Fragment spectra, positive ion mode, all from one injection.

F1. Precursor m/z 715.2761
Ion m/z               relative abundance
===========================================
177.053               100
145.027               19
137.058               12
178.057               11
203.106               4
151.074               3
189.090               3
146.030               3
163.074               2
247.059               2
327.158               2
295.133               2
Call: Likely COc1cc(C=CC(=O)OCC(Cc2ccc(O)c(OC)c2)C(COC(=O)C=Cc2ccc(O)c(OC)c2)Cc2ccc(O)c(OC)c2)ccc1O (C40H42O12, [M+H]+). Class: Dibenzylbutane lignans. Confidence 0.72. Eluted at 6.4 min.
Annotated peaks: m/z 137.058 C8H9O2+ | m/z 145.027 C9H5O2+ | m/z 177.053 C10H9O3+ feruloyl acylium | m/z 203.106 C13H15O2+
Chance of each structure for C40H42O12 [M+H]+: COc1cc(C=CC(=O)OCC(Cc2ccc(O)c(OC)c2)C(COC(=O)C=Cc2ccc(O)c(OC)c2)Cc2ccc(O)c(OC)c2)ccc1O: 0.72 | COc1ccc(C=CC(=O)OCC(Cc2ccc(O)c(OC)c2)C(COC(=O)C=Cc2ccc(O)c(OC)c2)Cc2ccc(O)c(OC)c2)cc1O: 0.04 | something else: 0.24

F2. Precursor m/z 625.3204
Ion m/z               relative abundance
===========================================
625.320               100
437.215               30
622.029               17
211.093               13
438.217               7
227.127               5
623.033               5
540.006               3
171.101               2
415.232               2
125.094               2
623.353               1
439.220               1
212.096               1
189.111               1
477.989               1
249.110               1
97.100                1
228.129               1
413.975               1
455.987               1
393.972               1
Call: Ion formula probably C30H50NaO12+. Eluted at 6.4 min.
Annotated peaks: m/z 125.094 C8H13O+ | m/z 171.101 C9H15O3+ | m/z 227.127 C12H19O4+ | m/z 415.232 C21H35O8+ | m/z 437.215 C23H33O8+ | m/z 625.320 C30H50NaO12+ (precursor)

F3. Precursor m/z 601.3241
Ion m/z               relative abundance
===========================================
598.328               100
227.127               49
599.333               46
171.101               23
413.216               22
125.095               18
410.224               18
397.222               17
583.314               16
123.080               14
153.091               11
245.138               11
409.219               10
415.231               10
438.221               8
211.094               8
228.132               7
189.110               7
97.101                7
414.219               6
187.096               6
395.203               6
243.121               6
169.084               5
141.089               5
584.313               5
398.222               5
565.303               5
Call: The ion is C30H49O12+. This scan alone may not settle the call. Eluted at 6.3 min.

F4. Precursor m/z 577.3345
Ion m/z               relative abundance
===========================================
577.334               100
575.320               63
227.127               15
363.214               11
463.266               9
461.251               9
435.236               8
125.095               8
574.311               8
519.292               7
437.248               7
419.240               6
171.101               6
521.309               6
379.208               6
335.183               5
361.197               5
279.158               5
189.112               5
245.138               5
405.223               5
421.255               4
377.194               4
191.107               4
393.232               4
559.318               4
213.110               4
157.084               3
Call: Ranked ion formulas (unconfirmed): C32H49O9+ (100% of fragment height). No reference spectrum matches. Eluted at 6.1 min.

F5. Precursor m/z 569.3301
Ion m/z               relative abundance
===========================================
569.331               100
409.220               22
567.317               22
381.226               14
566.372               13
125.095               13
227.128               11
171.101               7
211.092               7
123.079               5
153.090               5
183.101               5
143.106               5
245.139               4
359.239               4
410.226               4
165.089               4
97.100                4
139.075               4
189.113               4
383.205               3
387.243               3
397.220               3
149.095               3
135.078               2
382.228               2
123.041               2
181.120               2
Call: Low-mass fragments fit 97.100 C7H13+. No formula scored well. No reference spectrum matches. Eluted at 6.2 min.

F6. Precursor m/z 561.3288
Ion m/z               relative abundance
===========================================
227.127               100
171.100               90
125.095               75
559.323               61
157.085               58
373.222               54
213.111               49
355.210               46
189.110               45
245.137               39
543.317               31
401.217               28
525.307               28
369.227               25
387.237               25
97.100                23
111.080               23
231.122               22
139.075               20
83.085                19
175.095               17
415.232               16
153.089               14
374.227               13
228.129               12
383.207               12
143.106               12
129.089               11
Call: Ion formula probably C28H49O11+. Eluted at 6.1 min.
Annotated peaks: m/z 83.085 C6H11+ | m/z 97.100 C7H13+ | m/z 111.080 C7H11O+ | m/z 125.095 C8H13O+ | m/z 129.089 C7H13O2+ | m/z 139.075 C8H11O2+ | m/z 143.106 C8H15O2+ | m/z 153.089 C9H13O2+ | m/z 157.085 C8H13O3+ | m/z 171.100 C9H15O3+ | m/z 175.095 C8H15O4+ | m/z 189.110 C9H17O4+ | m/z 213.111 C11H17O4+ | m/z 227.127 C12H19O4+ | m/z 231.122 C11H19O5+ | m/z 245.137 C12H21O5+ | m/z 355.210 C19H31O6+ | m/z 369.227 C20H33O6+ | m/z 373.222 C19H33O7+ | m/z 387.237 C20H35O7+ | m/z 415.232 C21H35O8+

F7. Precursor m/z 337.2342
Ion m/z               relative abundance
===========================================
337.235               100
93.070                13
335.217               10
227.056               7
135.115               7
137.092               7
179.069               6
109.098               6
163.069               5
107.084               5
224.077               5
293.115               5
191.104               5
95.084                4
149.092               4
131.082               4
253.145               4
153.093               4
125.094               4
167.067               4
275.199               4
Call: Ion formula probably C20H33O4+. This scan alone may not settle the call. Eluted at 6.3 min.

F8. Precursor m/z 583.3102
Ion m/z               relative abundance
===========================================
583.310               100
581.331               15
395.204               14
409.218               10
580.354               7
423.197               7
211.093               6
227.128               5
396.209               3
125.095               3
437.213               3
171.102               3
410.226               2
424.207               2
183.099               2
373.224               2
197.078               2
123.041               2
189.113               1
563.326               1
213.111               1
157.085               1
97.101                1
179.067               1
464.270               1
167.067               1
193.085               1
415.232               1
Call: Low-mass fragments fit 97.101 C7H13+. No formula scored well. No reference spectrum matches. Eluted at 6.1 min.

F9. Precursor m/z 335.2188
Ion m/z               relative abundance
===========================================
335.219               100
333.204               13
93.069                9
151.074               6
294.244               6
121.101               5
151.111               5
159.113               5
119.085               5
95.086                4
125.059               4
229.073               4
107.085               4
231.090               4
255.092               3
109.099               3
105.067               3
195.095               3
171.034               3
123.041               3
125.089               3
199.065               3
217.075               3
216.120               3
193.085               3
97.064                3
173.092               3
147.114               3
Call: Ion formula probably C20H31O4+. This scan alone may not settle the call. Eluted at 6.4 min.

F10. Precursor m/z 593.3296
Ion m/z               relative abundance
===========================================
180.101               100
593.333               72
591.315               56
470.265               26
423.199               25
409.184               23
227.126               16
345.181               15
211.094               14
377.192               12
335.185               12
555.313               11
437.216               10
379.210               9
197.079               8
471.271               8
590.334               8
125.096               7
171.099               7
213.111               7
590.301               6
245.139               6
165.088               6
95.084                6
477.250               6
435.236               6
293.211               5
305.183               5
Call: Likely formula C33H44N4O6 ([M+H]+, ion C33H45N4O6+). Class: Tetrapyrroles and derivatives. Confidence 0.89. Eluted at 6.0 min.
Annotated peaks: m/z 95.084 C7H11+ | m/z 125.096 C8H13O+ | m/z 171.099 C9H15O3+ | m/z 180.101 C10H14NO2+ | m/z 305.183 C17H25N2O3+ | m/z 409.184 C22H25N4O4+ | m/z 423.199 C23H27N4O4+ | m/z 437.216 C24H29N4O4+ | m/z 477.250 C32H33N2O2+ | m/z 555.313 C30H43N4O6+ | m/z 593.333 C33H45N4O6+ (precursor)
Chance of each structure for C33H44N4O6 [M+H]+: Urobilinogen, CCC1=C(C)C(Cc2[nH]c(Cc3[nH]c(CC4NC(=O)C(C)=C4CC)c(C)c3CCC(=O)O)c(CCC(=O)O)c2C)NC1=O: 0.47 | something else: 0.53

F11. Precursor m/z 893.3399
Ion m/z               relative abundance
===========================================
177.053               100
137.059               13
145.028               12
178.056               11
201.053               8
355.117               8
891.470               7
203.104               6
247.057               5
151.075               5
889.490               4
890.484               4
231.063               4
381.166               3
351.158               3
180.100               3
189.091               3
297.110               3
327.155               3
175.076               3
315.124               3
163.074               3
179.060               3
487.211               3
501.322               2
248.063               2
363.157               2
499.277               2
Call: Likely formula C50H52O15 ([M+H]+, ion C50H53O15+). Confidence 0.78. Eluted at 6.1 min.
Annotated peaks: m/z 137.059 C8H9O2+ | m/z 145.028 C9H5O2+ | m/z 151.075 C9H11O2+ | m/z 177.053 C10H9O3+ | m/z 201.053 C12H9O3+ | m/z 203.104 C13H15O2+ | m/z 247.057 C13H11O5+ | m/z 355.117 C20H19O6+

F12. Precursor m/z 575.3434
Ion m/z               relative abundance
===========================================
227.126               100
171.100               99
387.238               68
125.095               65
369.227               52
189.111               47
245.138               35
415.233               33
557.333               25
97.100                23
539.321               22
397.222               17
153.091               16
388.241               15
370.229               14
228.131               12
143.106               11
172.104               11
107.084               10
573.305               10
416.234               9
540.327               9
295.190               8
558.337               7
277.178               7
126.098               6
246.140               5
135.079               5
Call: Ion formula probably C29H51O11+. Eluted at 6.3 min.
Annotated peaks: m/z 97.100 C7H13+ | m/z 107.084 C8H11+ | m/z 125.095 C8H13O+ | m/z 135.079 C9H11O+ | m/z 143.106 C8H15O2+ | m/z 153.091 C9H13O2+ | m/z 171.100 C9H15O3+ | m/z 189.111 C9H17O4+ | m/z 227.126 C12H19O4+ | m/z 245.138 C12H21O5+ | m/z 277.178 C17H25O3+ | m/z 295.190 C17H27O4+ | m/z 369.227 C20H33O6+ | m/z 539.321 C29H47O9+

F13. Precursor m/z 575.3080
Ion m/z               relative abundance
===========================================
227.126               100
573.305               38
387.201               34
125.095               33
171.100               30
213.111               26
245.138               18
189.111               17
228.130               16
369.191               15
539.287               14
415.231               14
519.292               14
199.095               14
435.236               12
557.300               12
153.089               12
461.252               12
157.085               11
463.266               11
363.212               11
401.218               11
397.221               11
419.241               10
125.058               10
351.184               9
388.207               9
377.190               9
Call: Ion formula probably C28H47O12+. Eluted at 6.0 min.
Annotated peaks: m/z 125.058 C7H9O2+ | m/z 125.095 C8H13O+ | m/z 153.089 C9H13O2+ | m/z 157.085 C8H13O3+ | m/z 171.100 C9H15O3+ | m/z 189.111 C9H17O4+ | m/z 199.095 C10H15O4+ | m/z 213.111 C11H17O4+ | m/z 227.126 C12H19O4+ | m/z 245.138 C12H21O5+ | m/z 363.212 C21H31O5+ | m/z 387.201 C19H31O8+ | m/z 397.221 C21H33O7+ | m/z 415.231 C21H35O8+ | m/z 463.266 C26H39O7+

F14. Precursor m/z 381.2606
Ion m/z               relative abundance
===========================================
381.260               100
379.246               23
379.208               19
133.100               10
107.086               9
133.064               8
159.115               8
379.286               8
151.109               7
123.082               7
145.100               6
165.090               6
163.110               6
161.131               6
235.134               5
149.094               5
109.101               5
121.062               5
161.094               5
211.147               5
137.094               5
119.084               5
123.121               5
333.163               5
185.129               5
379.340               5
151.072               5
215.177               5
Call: Low-mass fragments fit 145.100 C11H13+, 133.100 C10H13+, 119.084 C9H11+, 109.101 C8H13+, 107.086 C8H11+. No formula scored well. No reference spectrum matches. Eluted at 6.3 min.

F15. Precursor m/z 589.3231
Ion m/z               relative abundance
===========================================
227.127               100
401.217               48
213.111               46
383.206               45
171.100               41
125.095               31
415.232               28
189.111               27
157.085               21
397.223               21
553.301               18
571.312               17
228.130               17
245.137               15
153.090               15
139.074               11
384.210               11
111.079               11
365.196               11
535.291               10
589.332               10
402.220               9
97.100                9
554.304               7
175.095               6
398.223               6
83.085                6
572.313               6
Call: Ion formula probably C29H49O12+. Eluted at 6.2 min.
Annotated peaks: m/z 83.085 C6H11+ | m/z 97.100 C7H13+ | m/z 111.079 C7H11O+ | m/z 125.095 C8H13O+ | m/z 139.074 C8H11O2+ | m/z 153.090 C9H13O2+ | m/z 157.085 C8H13O3+ | m/z 171.100 C9H15O3+ | m/z 175.095 C8H15O4+ | m/z 189.111 C9H17O4+ | m/z 213.111 C11H17O4+ | m/z 227.127 C12H19O4+ | m/z 245.137 C12H21O5+ | m/z 365.196 C20H29O6+ | m/z 383.206 C20H31O7+ | m/z 401.217 C20H33O8+ | m/z 415.232 C21H35O8+

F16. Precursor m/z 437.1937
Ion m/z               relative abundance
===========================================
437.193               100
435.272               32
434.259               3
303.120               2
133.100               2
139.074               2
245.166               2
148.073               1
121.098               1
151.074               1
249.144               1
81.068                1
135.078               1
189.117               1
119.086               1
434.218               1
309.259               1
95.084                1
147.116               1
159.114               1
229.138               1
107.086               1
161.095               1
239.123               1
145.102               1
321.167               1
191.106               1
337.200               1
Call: Ion formula probably C24H30NaO6+. This scan alone may not settle the call. Eluted at 6.4 min.

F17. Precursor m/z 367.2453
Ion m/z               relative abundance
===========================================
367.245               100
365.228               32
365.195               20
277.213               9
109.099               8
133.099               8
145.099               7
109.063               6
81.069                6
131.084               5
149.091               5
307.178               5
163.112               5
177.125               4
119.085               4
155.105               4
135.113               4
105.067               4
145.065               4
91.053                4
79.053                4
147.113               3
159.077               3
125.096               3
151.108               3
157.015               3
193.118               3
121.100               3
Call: Ion formula probably C21H35O5+. This scan alone may not settle the call. Eluted at 5.9 min.

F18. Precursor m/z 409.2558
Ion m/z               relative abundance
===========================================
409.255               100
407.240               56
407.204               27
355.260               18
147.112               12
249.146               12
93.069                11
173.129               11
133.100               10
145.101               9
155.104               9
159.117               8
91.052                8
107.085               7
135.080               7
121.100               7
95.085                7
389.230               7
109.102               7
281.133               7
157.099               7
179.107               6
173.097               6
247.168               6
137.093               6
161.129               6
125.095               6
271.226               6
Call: Ion formula probably C21H38NaO6+. This scan alone may not settle the call. Confidence 0.73. Eluted at 5.9 min.
Annotated peaks: m/z 93.069 C7H9+ | m/z 95.085 C7H11+ | m/z 107.085 C8H11+ | m/z 109.102 C8H13+ | m/z 121.100 C9H13+ | m/z 125.095 C8H13O+ | m/z 133.100 C10H13+ | m/z 135.080 C9H11O+ | m/z 145.101 C11H13+ | m/z 249.146 C13H22NaO3+ | m/z 271.226 C16H31O3+ | m/z 281.133 C13H22NaO5+ | m/z 409.255 C21H38NaO6+ (precursor)

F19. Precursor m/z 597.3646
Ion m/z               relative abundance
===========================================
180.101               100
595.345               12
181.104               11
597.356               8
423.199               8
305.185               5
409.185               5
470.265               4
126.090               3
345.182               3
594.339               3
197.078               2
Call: [M+H]+ of C33H48N4O6; best candidate, uncertain: Stercobilinogen, CCC1C(=O)NC(Cc2[nH]c(Cc3[nH]c(CC4NC(=O)C(C)C4CC)c(C)c3CCC(=O)O)c(CCC(=O)O)c2C)C1C. Class: Tetrapyrroles and derivatives. This scan alone may not settle the call. Confidence 0.68. Eluted at 6.0 min.
Annotated peaks: m/z 180.101 C10H14NO2+ | m/z 409.185 C22H25N4O4+ | m/z 423.199 C23H27N4O4+ | m/z 597.356 C33H49N4O6+ (precursor)
Chance of each structure for C33H48N4O6 [M+H]+: Stercobilinogen, CCC1C(=O)NC(Cc2[nH]c(Cc3[nH]c(CC4NC(=O)C(C)C4CC)c(C)c3CCC(=O)O)c(CCC(=O)O)c2C)C1C: 0.68 | something else: 0.32

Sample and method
Source: Homo sapiens
MS platform: maXis
Study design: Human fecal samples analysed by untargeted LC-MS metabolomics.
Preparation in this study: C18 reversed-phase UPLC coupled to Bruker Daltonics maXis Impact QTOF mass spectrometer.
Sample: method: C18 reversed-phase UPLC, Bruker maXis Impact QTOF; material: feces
Title: ONR - Human- QTOF
